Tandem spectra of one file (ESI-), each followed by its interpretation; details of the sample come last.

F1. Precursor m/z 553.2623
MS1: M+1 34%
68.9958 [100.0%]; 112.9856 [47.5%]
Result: Tentative composition C26H42NaO11-. Another ion of the same compound would help confirm this. (p = 0.84). It comes off at 10.3 min. Energy setting: 60.

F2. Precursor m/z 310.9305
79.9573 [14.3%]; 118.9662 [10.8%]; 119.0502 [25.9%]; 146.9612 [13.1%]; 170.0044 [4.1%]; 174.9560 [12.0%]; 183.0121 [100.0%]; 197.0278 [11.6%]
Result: Reads as inorganic or metal-containing ion. A better scan would help confirm this. (p = 0.78) The spectrum may be mixed. It comes off at 10.3 min. Energy setting: 60.

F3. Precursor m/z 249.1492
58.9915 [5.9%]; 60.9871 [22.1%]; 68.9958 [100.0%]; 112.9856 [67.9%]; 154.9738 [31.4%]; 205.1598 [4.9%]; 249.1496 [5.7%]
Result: Tentative composition C15H21O3-. The call may need more than this one scan. Much of the strong signal is not assigned to this ion. The spectrum may be mixed. It comes off at 10.3 min. Energy setting: 60.

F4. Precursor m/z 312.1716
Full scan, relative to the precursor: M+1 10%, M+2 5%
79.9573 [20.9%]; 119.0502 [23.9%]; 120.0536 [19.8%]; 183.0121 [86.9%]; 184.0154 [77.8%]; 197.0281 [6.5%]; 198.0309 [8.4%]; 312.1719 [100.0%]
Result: Likely formula C17H28O3S ([M-H]-, ion C17H27O3S-). Class: Benzene and substituted derivatives. The selected precursor is its M+1 isotope peak. (p = 0.93). It comes off at 10.3 min. Energy setting: 60.

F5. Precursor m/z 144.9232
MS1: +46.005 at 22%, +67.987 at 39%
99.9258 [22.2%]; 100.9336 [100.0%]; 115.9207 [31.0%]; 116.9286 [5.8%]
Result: Reads as inorganic or metal-containing ion. (p = 0.80). It comes off at 10.3 min. Energy setting: 60.

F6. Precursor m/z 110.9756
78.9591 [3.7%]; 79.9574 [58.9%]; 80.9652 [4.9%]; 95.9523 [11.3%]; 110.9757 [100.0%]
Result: Likely Methyl bisulfate, COS(=O)(=O)O (CH4O4S, [M-H]-). Class: Organic sulfuric acids and derivatives. (p = 0.81). It comes off at 10.3 min. Energy setting: 60.
Chance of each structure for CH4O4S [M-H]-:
- Methyl bisulfate, COS(=O)(=O)O, p=0.81
- something else, p=0.19

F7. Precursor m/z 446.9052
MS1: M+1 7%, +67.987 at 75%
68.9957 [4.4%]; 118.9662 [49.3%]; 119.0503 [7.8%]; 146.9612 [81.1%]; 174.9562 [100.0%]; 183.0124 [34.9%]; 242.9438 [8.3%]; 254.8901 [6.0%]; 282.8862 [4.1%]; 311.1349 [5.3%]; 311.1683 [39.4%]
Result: Reads as inorganic or metal-containing ion. (p = 0.80). It comes off at 10.3 min. Energy setting: 60.

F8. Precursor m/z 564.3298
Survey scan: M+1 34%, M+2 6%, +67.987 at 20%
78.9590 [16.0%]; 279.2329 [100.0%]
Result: Assigned ions: 279.2329 C18H31O2-, 78.9590 O3P-. Likely formula C26H50NO7P ([M+HCOO]-, ion C27H51NO9P-). Class: Glycerophospholipids. (p = 0.94). It comes off at 10.3 min. Energy setting: 60.

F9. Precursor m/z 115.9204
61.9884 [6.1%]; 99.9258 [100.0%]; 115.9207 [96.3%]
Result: Reads as inorganic or metal-containing ion. (p = 0.80). It comes off at 10.4 min. Energy setting: 60.

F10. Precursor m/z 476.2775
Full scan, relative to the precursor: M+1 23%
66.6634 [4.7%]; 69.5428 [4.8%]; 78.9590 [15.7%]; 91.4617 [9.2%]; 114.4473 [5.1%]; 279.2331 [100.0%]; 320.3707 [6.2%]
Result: Assigned ions: 279.2331 C18H31O2-, 78.9590 O3P-. Probably LPE 18:2, C23H44NO7P, as [M-H]-. (p = 0.81). It comes off at 10.4 min. Energy setting: 60.

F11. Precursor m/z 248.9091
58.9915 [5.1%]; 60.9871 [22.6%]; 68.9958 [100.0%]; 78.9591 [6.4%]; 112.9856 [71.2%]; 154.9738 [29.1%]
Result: Reads as inorganic or metal-containing ion. (p = 0.80) The spectrum may be mixed. It comes off at 10.4 min. Energy setting: 60.

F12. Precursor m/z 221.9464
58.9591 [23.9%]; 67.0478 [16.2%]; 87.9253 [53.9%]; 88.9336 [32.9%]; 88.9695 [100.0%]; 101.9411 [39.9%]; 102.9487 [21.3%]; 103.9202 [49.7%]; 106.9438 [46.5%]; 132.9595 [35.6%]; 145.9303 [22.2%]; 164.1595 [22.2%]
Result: Reads as inorganic or metal-containing ion. (p = 0.80). It comes off at 10.5 min. Energy setting: 60.

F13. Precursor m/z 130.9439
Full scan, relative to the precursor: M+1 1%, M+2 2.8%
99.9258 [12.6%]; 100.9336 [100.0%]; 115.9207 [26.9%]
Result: Reads as inorganic or metal-containing ion. (p = 0.80). It comes off at 10.5 min. Energy setting: 60.

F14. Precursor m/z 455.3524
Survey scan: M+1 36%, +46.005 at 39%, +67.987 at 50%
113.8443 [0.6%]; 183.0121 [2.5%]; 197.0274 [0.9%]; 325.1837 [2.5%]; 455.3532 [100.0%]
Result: Likely formula C30H48O3 ([M-H]-, ion C30H47O3-). It comes off at 10.6 min. Energy setting: 60.

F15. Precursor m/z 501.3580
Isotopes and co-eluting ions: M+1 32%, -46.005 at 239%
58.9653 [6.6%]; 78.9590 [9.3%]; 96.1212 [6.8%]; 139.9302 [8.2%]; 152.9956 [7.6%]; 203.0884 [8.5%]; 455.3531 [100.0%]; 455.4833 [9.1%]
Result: Precursor loses CH2O2 to 455.3531. Composition C31H49O5-; not identified further. Class: Prenol lipids. A better scan would help confirm this. (p = 0.90). It comes off at 10.7 min. Energy setting: 60.

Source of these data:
Acquired on: Thermo Q Exactive Orbitrap
Preparation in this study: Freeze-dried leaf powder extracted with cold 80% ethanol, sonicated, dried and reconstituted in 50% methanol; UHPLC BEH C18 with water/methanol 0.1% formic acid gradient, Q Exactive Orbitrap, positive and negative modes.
Sample metadata: method: negative mode; run type: pooled QC; chromatography: Reversed phase; ACQUITY UPLC BEH C18 (100 x 2.1mm,1.7um); material: Plant
Data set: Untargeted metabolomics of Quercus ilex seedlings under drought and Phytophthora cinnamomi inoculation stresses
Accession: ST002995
